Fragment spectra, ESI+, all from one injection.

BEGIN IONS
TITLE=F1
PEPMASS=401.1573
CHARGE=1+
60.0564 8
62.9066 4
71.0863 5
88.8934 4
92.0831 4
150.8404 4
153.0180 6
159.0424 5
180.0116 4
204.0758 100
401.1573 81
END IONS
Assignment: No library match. No formula scored well. RT = 2.2 min

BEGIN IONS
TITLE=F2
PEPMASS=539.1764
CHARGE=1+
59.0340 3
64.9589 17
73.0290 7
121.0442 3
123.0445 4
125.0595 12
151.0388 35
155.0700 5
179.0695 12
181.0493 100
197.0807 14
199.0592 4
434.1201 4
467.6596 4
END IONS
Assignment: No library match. No formula scored well. Small ions: 155.0700 C8H11O3+, 125.0595 C7H9O2+, 73.0290 C3H5O2+. RT = 2.2 min

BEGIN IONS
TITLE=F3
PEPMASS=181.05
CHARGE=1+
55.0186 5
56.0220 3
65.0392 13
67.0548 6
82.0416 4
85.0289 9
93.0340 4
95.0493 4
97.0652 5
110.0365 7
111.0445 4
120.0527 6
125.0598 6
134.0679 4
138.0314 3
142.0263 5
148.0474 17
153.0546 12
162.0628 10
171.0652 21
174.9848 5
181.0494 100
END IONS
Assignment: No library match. No formula scored well. Small ions: 153.0546 C8H9O3+, 125.0598 C7H9O2+, 111.0445 C6H7O2+, 95.0493 C6H7O+, 93.0340 C6H5O+, 85.0289 C4H5O2+, 67.0548 C5H7+, 65.0392 C5H5+. RT = 2.3 min

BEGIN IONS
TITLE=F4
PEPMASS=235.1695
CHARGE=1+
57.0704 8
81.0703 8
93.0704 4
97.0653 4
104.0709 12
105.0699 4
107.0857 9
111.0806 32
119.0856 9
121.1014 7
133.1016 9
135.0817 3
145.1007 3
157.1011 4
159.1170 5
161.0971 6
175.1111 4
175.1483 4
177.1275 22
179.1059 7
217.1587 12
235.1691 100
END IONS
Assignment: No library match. No formula scored well. Small ions: 159.1170 C12H15+, 119.0856 C9H11+, 111.0806 C7H11O+, 107.0857 C8H11+, 105.0699 C8H9+, 97.0653 C6H9O+, 93.0704 C7H9+, 81.0703 C6H9+, 57.0704 C4H9+. RT = 2.7 min

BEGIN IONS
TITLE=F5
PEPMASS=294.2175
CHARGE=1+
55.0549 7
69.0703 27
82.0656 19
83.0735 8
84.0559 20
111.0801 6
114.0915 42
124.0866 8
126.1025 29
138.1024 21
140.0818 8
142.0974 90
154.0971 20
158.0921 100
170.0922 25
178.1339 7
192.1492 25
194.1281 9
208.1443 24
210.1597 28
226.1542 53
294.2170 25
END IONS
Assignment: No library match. No formula scored well. Small ions: 170.0922 C7H12N3O2+, 158.0921 C6H12N3O2+, 154.0971 C7H12N3O+, 142.0974 C6H12N3O+, 140.0818 C6H10N3O+, 138.1024 C7H12N3+, 126.1025 C6H12N3+, 124.0866 C6H10N3+, 114.0915 C6H12NO+, 84.0559 C3H6N3+, 82.0656 C5H8N+, 69.0703 C5H9+. RT = 2.8 min

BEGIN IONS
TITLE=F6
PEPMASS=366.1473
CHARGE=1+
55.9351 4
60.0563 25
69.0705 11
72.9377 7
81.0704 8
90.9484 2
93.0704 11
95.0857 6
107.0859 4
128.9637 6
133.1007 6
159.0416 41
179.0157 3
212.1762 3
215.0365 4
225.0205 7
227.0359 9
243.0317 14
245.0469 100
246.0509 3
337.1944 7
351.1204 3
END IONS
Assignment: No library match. No formula scored well. Small ions: 95.0857 C7H11+, 93.0704 C7H9+, 81.0704 C6H9+, 69.0705 C5H9+. RT = 3.6 min

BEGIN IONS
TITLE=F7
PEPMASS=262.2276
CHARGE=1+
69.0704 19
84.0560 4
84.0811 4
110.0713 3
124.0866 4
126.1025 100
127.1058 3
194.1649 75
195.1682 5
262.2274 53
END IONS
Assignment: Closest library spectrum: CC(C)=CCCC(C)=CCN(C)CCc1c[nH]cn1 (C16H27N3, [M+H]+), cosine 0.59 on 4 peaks; too weak to name it. No formula scored well. Small ions: 126.1025 C6H12N3+, 69.0704 C5H9+. RT = 3.7 min

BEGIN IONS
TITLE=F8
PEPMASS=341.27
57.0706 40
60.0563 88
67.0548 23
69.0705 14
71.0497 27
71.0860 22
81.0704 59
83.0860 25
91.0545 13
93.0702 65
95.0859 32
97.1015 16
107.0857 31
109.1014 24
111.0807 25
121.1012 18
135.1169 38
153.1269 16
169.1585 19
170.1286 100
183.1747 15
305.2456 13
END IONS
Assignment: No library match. No formula scored well. Small ions: 169.1585 C11H21O+, 111.0807 C7H11O+, 109.1014 C8H13+, 107.0857 C8H11+, 97.1015 C7H13+, 95.0859 C7H11+, 93.0702 C7H9+, 91.0545 C7H7+, 83.0860 C6H11+, 81.0704 C6H9+, 71.0860 C5H11+, 71.0497 C4H7O+, 69.0705 C5H9+, 67.0548 C5H7+. RT = 3.7 min

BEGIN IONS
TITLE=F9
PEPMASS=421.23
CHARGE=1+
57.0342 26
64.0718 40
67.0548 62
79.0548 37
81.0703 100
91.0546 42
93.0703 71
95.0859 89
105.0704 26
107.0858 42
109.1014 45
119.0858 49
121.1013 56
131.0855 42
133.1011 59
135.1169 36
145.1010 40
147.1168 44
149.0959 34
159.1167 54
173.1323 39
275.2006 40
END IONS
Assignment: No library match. No formula scored well. Small ions: 173.1323 C13H17+, 159.1167 C12H15+, 149.0959 C10H13O+, 147.1168 C11H15+, 145.1010 C11H13+, 131.0855 C10H11+, 119.0858 C9H11+, 109.1014 C8H13+, 107.0858 C8H11+, 105.0704 C8H9+, 95.0859 C7H11+, 93.0703 C7H9+, 91.0546 C7H7+, 81.0703 C6H9+, 79.0548 C6H7+, 67.0548 C5H7+. RT = 4.1 min

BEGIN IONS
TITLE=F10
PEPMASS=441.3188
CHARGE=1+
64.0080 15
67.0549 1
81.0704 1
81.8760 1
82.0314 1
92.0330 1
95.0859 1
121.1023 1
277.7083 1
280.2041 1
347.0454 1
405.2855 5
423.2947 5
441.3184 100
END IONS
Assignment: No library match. No formula scored well. Small ions: 95.0859 C7H11+, 81.0704 C6H9+. RT = 4.5 min

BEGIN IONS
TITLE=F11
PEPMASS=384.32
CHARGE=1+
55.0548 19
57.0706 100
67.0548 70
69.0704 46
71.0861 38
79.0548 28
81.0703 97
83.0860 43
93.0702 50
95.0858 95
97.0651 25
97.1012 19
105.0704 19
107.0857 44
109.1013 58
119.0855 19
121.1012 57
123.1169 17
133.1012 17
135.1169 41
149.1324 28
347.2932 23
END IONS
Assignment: Ion formula probably C23H43O4+. The selected precursor is its M+1 isotope peak. RT = 4.5 min

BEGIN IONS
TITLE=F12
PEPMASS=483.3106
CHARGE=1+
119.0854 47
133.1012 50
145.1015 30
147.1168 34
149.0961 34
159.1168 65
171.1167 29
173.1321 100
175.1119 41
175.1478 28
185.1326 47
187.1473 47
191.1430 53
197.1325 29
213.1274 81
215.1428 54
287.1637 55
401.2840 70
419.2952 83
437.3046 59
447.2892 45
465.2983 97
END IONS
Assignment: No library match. No formula scored well. Small ions: 173.1321 C13H17+, 171.1167 C13H15+, 159.1168 C12H15+, 149.0961 C10H13O+, 147.1168 C11H15+, 145.1015 C11H13+, 119.0854 C9H11+. RT = 4.5 min

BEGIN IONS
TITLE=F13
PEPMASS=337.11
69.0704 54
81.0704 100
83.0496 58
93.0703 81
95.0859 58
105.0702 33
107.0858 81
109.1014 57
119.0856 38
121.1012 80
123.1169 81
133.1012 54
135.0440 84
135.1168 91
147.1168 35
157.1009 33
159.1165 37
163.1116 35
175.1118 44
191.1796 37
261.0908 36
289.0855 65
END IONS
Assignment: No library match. No formula scored well. Small ions: 163.1116 C11H15O+, 159.1165 C12H15+, 157.1009 C12H13+, 147.1168 C11H15+, 123.1169 C9H15+, 119.0856 C9H11+, 109.1014 C8H13+, 107.0858 C8H11+, 105.0702 C8H9+, 95.0859 C7H11+, 93.0703 C7H9+, 83.0496 C5H7O+, 81.0704 C6H9+, 69.0704 C5H9+. RT = 4.8 min

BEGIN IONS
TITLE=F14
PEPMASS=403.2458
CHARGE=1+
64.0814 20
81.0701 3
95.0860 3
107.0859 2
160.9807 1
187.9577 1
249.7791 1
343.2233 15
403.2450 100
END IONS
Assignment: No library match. No formula scored well. Small ions: 107.0859 C8H11+, 95.0860 C7H11+, 81.0701 C6H9+. RT = 4.9 min

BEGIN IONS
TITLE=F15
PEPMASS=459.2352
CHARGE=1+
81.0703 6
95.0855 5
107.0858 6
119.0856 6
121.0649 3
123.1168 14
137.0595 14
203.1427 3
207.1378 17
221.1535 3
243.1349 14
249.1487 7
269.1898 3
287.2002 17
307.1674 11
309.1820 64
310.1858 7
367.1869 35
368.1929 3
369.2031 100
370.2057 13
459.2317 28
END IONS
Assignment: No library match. No formula scored well. Small ions: 123.1168 C9H15+, 119.0856 C9H11+, 107.0858 C8H11+, 81.0703 C6H9+. RT = 5.0 min

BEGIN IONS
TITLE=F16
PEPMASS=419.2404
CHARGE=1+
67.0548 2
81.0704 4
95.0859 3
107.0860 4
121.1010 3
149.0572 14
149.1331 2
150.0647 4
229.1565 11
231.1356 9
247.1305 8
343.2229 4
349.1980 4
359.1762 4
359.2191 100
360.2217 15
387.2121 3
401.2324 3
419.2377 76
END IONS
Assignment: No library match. No formula scored well. RT = 5.1 min

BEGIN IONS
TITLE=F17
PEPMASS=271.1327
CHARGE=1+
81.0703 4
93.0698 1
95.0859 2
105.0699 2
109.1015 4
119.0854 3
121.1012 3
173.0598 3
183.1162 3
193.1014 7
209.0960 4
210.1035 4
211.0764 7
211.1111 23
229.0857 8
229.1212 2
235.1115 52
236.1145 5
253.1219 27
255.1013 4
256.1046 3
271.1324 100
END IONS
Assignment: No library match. No formula scored well. Small ions: 119.0854 C9H11+, 109.1015 C8H13+, 81.0703 C6H9+. RT = 5.2 min

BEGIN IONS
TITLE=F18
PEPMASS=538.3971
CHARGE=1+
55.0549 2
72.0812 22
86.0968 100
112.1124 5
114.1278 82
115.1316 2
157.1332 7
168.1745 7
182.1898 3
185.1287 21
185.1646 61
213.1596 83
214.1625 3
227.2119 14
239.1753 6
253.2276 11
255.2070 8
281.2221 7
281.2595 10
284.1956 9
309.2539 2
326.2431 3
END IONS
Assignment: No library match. No formula scored well. Small ions: 168.1745 C11H22N+, 114.1278 C7H16N+, 112.1124 C7H14N+, 86.0968 C5H12N+, 72.0812 C4H10N+. RT = 5.3 min

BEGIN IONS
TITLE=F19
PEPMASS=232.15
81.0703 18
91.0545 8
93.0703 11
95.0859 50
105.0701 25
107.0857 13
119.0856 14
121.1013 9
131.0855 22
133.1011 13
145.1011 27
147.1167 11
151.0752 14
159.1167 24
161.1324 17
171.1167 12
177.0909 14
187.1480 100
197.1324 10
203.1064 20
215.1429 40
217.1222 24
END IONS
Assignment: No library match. No formula scored well. Small ions: 95.0859 C7H11+, 81.0703 C6H9+. RT = 5.4 min

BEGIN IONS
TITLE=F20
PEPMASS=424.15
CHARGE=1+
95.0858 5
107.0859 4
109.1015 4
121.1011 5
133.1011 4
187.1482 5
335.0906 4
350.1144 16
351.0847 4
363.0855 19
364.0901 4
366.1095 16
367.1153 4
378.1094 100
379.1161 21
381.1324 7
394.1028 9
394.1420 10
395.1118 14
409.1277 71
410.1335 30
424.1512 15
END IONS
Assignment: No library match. No formula scored well. Small ions: 95.0858 C7H11+. RT = 5.5 min

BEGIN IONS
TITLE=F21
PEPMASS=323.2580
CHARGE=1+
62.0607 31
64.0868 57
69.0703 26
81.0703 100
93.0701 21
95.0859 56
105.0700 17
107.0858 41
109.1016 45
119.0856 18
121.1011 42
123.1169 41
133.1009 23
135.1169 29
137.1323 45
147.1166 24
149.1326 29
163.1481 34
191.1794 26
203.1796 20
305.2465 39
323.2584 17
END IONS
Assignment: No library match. No formula scored well. Small ions: 163.1481 C12H19+, 149.1326 C11H17+, 147.1166 C11H15+, 137.1323 C10H17+, 123.1169 C9H15+, 119.0856 C9H11+, 109.1016 C8H13+, 107.0858 C8H11+, 105.0700 C8H9+, 95.0859 C7H11+, 93.0701 C7H9+, 81.0703 C6H9+, 69.0703 C5H9+, 62.0607 C2H8NO+. RT = 5.7 min

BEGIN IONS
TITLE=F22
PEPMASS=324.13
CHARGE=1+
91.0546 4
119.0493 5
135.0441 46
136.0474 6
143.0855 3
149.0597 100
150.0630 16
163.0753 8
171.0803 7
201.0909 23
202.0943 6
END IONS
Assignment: Ion formula probably C20H19O4+. The selected precursor is its M+1 isotope peak. RT = 6.0 min

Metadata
Organism or sample type: Euphorbiaceae
Instrument: Q-Exactive Plus
Study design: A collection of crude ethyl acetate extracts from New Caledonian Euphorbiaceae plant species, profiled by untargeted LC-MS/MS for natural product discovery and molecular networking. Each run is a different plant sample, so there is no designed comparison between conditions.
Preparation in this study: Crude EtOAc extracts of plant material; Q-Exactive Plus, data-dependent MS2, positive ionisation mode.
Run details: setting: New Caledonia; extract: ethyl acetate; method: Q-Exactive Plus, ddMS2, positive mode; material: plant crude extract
Title: New Caledonian Euphorbiaceae part1
Tags: euphorbiaceae, new-caledonia
